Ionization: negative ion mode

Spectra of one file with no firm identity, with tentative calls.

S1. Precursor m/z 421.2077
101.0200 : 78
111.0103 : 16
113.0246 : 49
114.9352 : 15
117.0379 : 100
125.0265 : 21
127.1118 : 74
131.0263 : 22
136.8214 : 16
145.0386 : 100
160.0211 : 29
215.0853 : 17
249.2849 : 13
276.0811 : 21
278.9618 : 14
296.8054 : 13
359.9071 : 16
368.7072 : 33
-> By mass alone: 113.0246 C5H5O3-. Often a marker: 113.0246 (hexuronic acid or hexose fragment); isomers are possible. Formula: undetermined. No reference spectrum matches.

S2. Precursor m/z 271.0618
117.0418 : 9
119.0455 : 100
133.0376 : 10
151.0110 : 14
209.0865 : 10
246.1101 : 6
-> Tentative composition C15H11O5-. Much of the strong signal is not assigned to this ion.

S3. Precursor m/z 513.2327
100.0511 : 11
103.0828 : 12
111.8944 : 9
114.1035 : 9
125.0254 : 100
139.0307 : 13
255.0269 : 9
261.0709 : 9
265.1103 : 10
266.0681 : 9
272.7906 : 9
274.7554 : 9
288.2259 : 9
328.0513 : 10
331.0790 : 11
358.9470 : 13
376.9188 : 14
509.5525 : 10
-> By mass alone: 125.0254 C6H5O3-, 114.1035 C5H12N3-, 100.0511 C3H6N3O-. Formula: undetermined. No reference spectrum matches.

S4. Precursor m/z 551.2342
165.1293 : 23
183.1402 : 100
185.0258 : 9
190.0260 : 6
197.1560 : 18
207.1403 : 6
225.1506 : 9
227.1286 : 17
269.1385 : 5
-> Losses from the precursor: C12H20O10 to 227.1286. By mass alone: 165.1293 C11H17O-. Formula: undetermined. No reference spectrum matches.

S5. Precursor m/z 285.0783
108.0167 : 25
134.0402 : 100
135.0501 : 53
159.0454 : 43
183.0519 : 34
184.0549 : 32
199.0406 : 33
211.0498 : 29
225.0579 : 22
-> Tentative composition C16H13O5-. Much of the strong signal is not assigned to this ion.

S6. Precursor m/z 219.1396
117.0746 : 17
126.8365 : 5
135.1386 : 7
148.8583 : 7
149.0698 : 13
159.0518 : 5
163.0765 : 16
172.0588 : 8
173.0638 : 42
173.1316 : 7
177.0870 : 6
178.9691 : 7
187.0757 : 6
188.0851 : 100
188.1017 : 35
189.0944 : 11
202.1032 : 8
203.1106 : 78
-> Composition C14H19O2-; not identified further. Much of the strong signal is not assigned to this ion.

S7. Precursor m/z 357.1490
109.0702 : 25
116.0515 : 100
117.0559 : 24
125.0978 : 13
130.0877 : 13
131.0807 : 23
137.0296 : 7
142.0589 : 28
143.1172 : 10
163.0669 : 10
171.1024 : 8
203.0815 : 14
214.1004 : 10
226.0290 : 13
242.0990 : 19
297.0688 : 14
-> By mass alone: 130.0877 C6H12NO2-, 125.0978 C8H13O-, 116.0515 C8H6N-. Formula: undetermined. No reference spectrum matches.

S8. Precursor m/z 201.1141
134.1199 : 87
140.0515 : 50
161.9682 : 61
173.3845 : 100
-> Tentative composition C10H17O4-. Much of the strong signal is not assigned to this ion.

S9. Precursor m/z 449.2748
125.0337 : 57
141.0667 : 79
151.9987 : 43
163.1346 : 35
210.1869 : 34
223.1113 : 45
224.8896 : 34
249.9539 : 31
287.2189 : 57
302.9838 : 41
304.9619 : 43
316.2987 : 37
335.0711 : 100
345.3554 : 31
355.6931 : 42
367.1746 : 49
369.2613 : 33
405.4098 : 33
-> By mass alone: 163.1346 C8H19O3-, 141.0667 C6H9N2O2-. Formula: undetermined. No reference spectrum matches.

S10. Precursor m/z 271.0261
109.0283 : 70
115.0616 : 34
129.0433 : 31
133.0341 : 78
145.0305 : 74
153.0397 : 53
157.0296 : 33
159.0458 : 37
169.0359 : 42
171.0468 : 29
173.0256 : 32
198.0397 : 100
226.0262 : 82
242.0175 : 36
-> Tentative composition C14H7O6-. Much of the strong signal is not assigned to this ion.

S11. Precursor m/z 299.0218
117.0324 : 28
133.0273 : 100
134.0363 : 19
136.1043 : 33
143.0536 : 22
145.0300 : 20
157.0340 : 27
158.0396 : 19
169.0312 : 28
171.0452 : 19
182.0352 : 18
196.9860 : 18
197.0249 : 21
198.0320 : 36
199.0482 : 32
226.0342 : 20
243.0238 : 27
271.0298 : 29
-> Formula: undetermined. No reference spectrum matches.

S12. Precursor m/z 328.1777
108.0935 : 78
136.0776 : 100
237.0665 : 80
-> Tentative composition C16H26NO6-.
Annotated peaks: 136.0776 = C8H10NO-
Chance of each structure for C16H27NO6 [M-H]-: 0.28 Europine, COC(C)C(O)(C(=O)OCC1=CCN2CCC(O)C12)C(C)(C)O; 0.72 other

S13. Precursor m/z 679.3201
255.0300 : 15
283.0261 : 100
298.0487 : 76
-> Candidate ion formulas, none certain: C31H51O16-, score 0.35; C42H48O6P-, score 0.09. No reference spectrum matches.

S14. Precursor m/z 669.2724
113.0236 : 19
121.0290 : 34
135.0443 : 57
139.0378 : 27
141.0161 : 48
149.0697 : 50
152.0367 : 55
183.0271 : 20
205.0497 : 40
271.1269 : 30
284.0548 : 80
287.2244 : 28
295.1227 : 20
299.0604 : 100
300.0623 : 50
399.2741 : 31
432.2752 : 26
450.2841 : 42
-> By mass alone: 113.0236 C5H5O3-. Often a marker: 113.0236 (hexuronic acid or hexose fragment); isomers are possible. Formula: undetermined. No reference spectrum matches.

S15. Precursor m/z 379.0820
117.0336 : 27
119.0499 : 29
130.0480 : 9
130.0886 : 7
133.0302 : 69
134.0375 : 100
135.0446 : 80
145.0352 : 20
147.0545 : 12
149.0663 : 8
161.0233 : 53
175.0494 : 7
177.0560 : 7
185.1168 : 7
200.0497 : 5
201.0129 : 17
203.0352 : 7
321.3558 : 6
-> Tentative composition C21H15O7-.
Annotated peaks: 203.0352 = C11H7O4-; 177.0560 = C10H9O3-; 135.0446 = C8H7O2-; 134.0375 = C8H6O2-•; 133.0302 = C8H5O2-; 119.0499 = C8H7O-
